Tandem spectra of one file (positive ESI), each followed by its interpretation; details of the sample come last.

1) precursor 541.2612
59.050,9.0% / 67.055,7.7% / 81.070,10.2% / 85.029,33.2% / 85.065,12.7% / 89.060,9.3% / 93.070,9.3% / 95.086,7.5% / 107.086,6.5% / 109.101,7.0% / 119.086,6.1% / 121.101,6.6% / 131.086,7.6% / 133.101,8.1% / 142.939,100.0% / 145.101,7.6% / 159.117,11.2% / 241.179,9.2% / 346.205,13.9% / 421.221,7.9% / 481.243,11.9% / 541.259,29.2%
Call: Best ion formula, uncertain: C27H41O11+. This scan alone may not settle the call. Much of the strong signal is not assigned to this ion. Eluted at 5.0 min.

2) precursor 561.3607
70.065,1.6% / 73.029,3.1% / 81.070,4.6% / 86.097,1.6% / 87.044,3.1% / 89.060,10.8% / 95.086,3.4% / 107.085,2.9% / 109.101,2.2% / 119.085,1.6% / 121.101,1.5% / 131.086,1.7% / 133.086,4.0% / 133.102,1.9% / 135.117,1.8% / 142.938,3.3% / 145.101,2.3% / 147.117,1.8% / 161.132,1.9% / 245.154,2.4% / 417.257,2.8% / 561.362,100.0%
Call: Fragments with one fitting formula: 161.132 C12H17+, 147.117 C11H15+, 145.101 C11H13+, 135.117 C10H15+, 131.086 C10H11+, 121.101 C9H13+, 119.085 C9H11+, 109.101 C8H13+, 107.085 C8H11+, 95.086 C7H11+, 89.060 C4H9O2+, 87.044 C4H7O2+, 86.097 C5H12N+, 81.070 C6H9+, 73.029 C3H5O2+, 70.065 C4H8N+. Often a marker: 89.060 (polyethylene glycol unit), 70.065 (proline immonium); isomers are possible. Formula: undetermined. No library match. Eluted at 5.1 min.

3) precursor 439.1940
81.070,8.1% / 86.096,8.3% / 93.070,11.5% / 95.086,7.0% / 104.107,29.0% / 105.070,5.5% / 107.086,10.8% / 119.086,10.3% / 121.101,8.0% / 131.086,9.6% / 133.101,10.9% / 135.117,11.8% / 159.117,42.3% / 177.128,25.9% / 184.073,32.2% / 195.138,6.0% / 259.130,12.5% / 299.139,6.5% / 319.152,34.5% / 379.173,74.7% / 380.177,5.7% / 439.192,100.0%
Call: Precursor loses C2H4O2 to 379.173, C6H12O6 to 259.130. Fragments with one fitting formula: 159.117 C12H15+, 135.117 C10H15+, 131.086 C10H11+, 121.101 C9H13+, 119.086 C9H11+, 107.086 C8H11+, 105.070 C8H9+, 104.107 C5H14NO+, 95.086 C7H11+, 93.070 C7H9+, 86.096 C5H12N+, 81.070 C6H9+. Often a marker: 104.107 (choline); isomers are possible. Formula: undetermined. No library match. Eluted at 5.1 min.

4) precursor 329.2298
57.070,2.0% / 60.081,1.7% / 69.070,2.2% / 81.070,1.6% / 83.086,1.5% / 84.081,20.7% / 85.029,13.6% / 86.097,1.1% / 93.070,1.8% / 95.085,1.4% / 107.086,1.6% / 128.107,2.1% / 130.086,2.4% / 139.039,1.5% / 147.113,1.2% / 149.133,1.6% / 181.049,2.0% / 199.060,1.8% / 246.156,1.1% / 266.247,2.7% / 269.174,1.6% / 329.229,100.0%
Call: Fragments with one fitting formula: 149.133 C11H17+, 128.107 C7H14NO+, 107.086 C8H11+, 95.085 C7H11+, 93.070 C7H9+, 86.097 C5H12N+, 85.029 C4H5O2+, 84.081 C5H10N+, 83.086 C6H11+, 81.070 C6H9+, 69.070 C5H9+, 60.081 C3H10N+, 57.070 C4H9+. Often a marker: 85.029 (the acylcarnitine marker), 84.081 (lysine or pipecolate immonium); isomers are possible. Formula: undetermined. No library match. Eluted at 5.1 min.

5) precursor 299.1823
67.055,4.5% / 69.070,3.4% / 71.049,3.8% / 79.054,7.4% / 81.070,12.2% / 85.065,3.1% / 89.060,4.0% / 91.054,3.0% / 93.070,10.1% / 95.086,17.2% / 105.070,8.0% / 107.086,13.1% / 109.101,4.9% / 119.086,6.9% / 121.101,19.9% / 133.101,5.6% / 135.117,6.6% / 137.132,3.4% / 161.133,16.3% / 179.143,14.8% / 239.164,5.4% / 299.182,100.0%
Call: Fragments with one fitting formula: 161.133 C12H17+, 137.132 C10H17+, 135.117 C10H15+, 121.101 C9H13+, 119.086 C9H11+, 109.101 C8H13+, 107.086 C8H11+, 105.070 C8H9+, 95.086 C7H11+, 93.070 C7H9+, 91.054 C7H7+, 89.060 C4H9O2+, 85.065 C5H9O+, 81.070 C6H9+, 79.054 C6H7+, 71.049 C4H7O+, 69.070 C5H9+, 67.055 C5H7+. Often a marker: 91.054 (benzyl or tropylium), 89.060 (polyethylene glycol unit); isomers are possible. Formula: undetermined. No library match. Eluted at 5.1 min.

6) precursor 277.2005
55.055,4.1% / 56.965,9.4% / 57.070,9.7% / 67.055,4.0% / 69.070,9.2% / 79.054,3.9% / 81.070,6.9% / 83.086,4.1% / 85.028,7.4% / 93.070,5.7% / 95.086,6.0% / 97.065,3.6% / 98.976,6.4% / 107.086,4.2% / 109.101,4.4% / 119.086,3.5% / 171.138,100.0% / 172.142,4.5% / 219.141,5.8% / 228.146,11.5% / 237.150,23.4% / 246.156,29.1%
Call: [M+H]+ of C14H28O5; a weak lead is 2-[2-(2-hydroxyethoxy)ethoxy]ethyl octanoate, CCCCCCCC(=O)OCCOCCOCCO or something close to it. Eluted at 5.1 min.
Possible structures for C14H28O5 [M+H]+ (probability): 41% 2-[2-(2-hydroxyethoxy)ethoxy]ethyl octanoate, CCCCCCCC(=O)OCCOCCOCCO; 59% other
Annotated peaks: 55.055 C4H7+; 57.070 C4H9+; 67.055 C5H7+; 69.070 C5H9+; 81.070 C6H9+; 83.086 C6H11+; 85.028 C4H5O2+; 93.070 C7H9+; 95.086 C7H11+; 107.086 C8H11+; 109.101 C8H13+; 171.138 C10H19O2+

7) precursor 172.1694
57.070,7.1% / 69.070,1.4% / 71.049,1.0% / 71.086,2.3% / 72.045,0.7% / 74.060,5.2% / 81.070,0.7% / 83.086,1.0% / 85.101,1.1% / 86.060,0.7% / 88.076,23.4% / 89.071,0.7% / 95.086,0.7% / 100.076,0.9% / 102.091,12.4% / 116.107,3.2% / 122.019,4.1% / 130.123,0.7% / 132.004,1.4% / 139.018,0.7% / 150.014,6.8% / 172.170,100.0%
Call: Likely Decanamide, CCCCCCCCCC(N)=O (C10H21NO, [M+H]+). Likely class: Fatty Acyls. Eluted at 5.1 min.
Possible structures for C10H21NO [M+H]+ (probability): 72% Decanamide, CCCCCCCCCC(N)=O; 28% other
Annotated peaks: 57.070 C4H9+ (*CCCC); 69.070 C5H9+; 71.049 C4H7O+; 71.086 C5H11+ (*CCCCC); 74.060 C3H8NO+ loss of C7H14; 83.086 C6H11+ loss of C4H11NO; 85.101 C6H13+ (*CCCCCC); 88.076 C4H10NO+ (*CCCC(N)=O); 102.091 C5H12NO+ (*CCCCC(N)=O); 116.107 C6H14NO+ (*CCCCCC(N)=O); 172.170 C10H22NO+ (precursor)

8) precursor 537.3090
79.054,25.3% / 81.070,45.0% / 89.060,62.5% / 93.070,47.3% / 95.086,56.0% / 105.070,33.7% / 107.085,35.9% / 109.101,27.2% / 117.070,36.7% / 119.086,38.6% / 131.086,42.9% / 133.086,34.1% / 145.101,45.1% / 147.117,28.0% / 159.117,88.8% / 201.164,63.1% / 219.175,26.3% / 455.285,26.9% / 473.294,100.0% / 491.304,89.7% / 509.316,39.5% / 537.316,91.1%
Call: Precursor loses CO to 509.316, CH2O2 to 491.304, CH2O2 + H2O to 473.294. Fragments with one fitting formula: 159.117 C12H15+, 147.117 C11H15+, 145.101 C11H13+, 131.086 C10H11+, 119.086 C9H11+, 117.070 C9H9+, 109.101 C8H13+, 107.085 C8H11+, 105.070 C8H9+, 95.086 C7H11+, 93.070 C7H9+, 89.060 C4H9O2+, 81.070 C6H9+, 79.054 C6H7+. Often a marker: 89.060 (polyethylene glycol unit); isomers are possible. Formula: undetermined. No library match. Eluted at 5.1 min.

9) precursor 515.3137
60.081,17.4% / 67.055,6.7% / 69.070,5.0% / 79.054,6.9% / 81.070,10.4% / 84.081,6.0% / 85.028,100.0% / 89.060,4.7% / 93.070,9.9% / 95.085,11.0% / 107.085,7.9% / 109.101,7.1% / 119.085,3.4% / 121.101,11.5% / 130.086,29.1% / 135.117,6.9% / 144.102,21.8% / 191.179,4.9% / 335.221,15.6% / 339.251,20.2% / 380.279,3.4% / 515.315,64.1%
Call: Fragments with one fitting formula: 144.102 C7H14NO2+, 135.117 C10H15+, 130.086 C6H12NO2+, 121.101 C9H13+, 109.101 C8H13+, 107.085 C8H11+, 95.085 C7H11+, 93.070 C7H9+, 85.028 C4H5O2+, 84.081 C5H10N+, 81.070 C6H9+, 79.054 C6H7+, 69.070 C5H9+, 67.055 C5H7+, 60.081 C3H10N+. Often a marker: 85.028 (the acylcarnitine marker); isomers are possible. Formula: undetermined. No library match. Eluted at 5.1 min.

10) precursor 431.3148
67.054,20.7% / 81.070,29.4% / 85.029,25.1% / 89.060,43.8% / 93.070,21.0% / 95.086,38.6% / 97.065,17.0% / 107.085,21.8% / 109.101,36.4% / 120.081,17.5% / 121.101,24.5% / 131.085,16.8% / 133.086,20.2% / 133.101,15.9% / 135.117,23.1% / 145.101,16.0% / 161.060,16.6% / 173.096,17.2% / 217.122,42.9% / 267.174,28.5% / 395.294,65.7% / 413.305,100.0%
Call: Precursor loses H2O to 413.305, 2 H2O to 395.294. Fragments with one fitting formula: 145.101 C11H13+, 135.117 C10H15+, 131.085 C10H11+, 121.101 C9H13+, 120.081 C8H10N+, 109.101 C8H13+, 107.085 C8H11+, 97.065 C6H9O+, 95.086 C7H11+, 93.070 C7H9+, 89.060 C4H9O2+, 85.029 C4H5O2+, 81.070 C6H9+, 67.054 C5H7+. Often a marker: 120.081 (phenylalanine immonium), 89.060 (polyethylene glycol unit); isomers are possible. Formula: undetermined. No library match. Eluted at 5.1 min.

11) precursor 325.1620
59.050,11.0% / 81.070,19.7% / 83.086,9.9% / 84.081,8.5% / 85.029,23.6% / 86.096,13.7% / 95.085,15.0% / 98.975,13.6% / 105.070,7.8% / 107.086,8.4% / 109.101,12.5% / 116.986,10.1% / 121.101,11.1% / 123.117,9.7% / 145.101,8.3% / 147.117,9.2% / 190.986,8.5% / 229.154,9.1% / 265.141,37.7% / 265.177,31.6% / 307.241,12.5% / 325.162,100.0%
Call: Precursor loses C2H4O2 to 265.141. Fragments with one fitting formula: 147.117 C11H15+, 145.101 C11H13+, 123.117 C9H15+, 121.101 C9H13+, 109.101 C8H13+, 107.086 C8H11+, 105.070 C8H9+, 95.085 C7H11+, 86.096 C5H12N+, 85.029 C4H5O2+, 84.081 C5H10N+, 83.086 C6H11+, 81.070 C6H9+, 59.050 C3H7O+. Often a marker: 86.096 (leucine or isoleucine immonium), 84.081 (lysine or pipecolate immonium); isomers are possible. Formula: undetermined. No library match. Eluted at 5.1 min.

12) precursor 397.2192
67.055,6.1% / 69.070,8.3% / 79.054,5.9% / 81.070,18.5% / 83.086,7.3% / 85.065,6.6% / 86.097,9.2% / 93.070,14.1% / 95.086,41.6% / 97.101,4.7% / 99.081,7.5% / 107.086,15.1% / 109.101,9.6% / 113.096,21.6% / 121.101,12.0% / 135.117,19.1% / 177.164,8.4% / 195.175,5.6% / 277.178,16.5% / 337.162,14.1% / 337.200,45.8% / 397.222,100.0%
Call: Fragments with one fitting formula: 135.117 C10H15+, 121.101 C9H13+, 113.096 C7H13O+, 109.101 C8H13+, 107.086 C8H11+, 99.081 C6H11O+, 97.101 C7H13+, 95.086 C7H11+, 93.070 C7H9+, 86.097 C5H12N+, 85.065 C5H9O+, 83.086 C6H11+, 81.070 C6H9+, 79.054 C6H7+, 69.070 C5H9+, 67.055 C5H7+. Often a marker: 86.097 (leucine or isoleucine immonium); isomers are possible. Formula: undetermined. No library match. Eluted at 5.1 min.

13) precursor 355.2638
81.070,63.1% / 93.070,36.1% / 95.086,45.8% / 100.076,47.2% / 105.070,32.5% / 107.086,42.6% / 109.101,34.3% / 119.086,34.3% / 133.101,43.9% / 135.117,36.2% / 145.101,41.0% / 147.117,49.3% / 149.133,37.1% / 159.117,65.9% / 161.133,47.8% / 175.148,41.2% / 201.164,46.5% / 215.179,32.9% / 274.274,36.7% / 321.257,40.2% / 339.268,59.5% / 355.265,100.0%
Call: Fragments with one fitting formula: 161.133 C12H17+, 159.117 C12H15+, 149.133 C11H17+, 147.117 C11H15+, 145.101 C11H13+, 135.117 C10H15+, 119.086 C9H11+, 109.101 C8H13+, 107.086 C8H11+, 105.070 C8H9+, 100.076 C5H10NO+, 95.086 C7H11+, 93.070 C7H9+, 81.070 C6H9+. Formula: undetermined. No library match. Eluted at 5.1 min.

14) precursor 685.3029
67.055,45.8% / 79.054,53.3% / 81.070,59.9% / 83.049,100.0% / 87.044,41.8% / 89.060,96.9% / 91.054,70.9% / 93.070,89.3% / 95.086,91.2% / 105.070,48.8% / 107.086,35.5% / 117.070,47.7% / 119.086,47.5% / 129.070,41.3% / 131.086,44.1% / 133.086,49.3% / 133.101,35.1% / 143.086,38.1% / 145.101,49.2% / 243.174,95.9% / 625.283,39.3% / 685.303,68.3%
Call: Precursor loses C2H4O2 to 625.283. Fragments with one fitting formula: 145.101 C11H13+, 143.086 C11H11+, 131.086 C10H11+, 129.070 C10H9+, 119.086 C9H11+, 117.070 C9H9+, 107.086 C8H11+, 105.070 C8H9+, 95.086 C7H11+, 93.070 C7H9+, 91.054 C7H7+, 89.060 C4H9O2+, 87.044 C4H7O2+, 83.049 C5H7O+, 81.070 C6H9+, 79.054 C6H7+, 67.055 C5H7+. Often a marker: 91.054 (benzyl or tropylium), 89.060 (polyethylene glycol unit); isomers are possible. Formula candidates: C28H49N2O17+, score 0.29; C33H49O15+, score 0.16; C31H50NaO15+, score 0.11. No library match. Eluted at 5.2 min.

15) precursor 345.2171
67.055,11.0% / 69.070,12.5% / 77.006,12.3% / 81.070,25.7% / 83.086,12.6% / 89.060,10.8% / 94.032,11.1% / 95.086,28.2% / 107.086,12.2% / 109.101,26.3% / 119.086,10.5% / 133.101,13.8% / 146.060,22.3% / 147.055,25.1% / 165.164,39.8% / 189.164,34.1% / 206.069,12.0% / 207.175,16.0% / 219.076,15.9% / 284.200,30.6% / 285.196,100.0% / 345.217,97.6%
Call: Likely formula C20H28N2O3 ([M+H]+, ion C20H29N2O3+). This scan alone may not settle the call. Eluted at 5.2 min.
Annotated peaks: 67.055 C5H7+; 69.070 C5H9+; 81.070 C6H9+; 83.086 C6H11+; 95.086 C7H11+; 107.086 C8H11+; 109.101 C8H13+; 119.086 C9H11+; 146.060 C9H8NO+; 147.055 C8H7N2O+; 165.164 C12H21+; 189.164 C14H21+; 206.069 C10H10N2O3+•; 207.175 C14H23O+; 219.076 C11H11N2O3+; 284.200 C19H26NO+ loss of CH3NO2; 285.196 C18H25N2O+ loss of C2H4O2; 345.217 C20H29N2O3+ (precursor)

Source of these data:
Organism or sample type: Homo sapiens
Mass spectrometer: Q Exactive
Study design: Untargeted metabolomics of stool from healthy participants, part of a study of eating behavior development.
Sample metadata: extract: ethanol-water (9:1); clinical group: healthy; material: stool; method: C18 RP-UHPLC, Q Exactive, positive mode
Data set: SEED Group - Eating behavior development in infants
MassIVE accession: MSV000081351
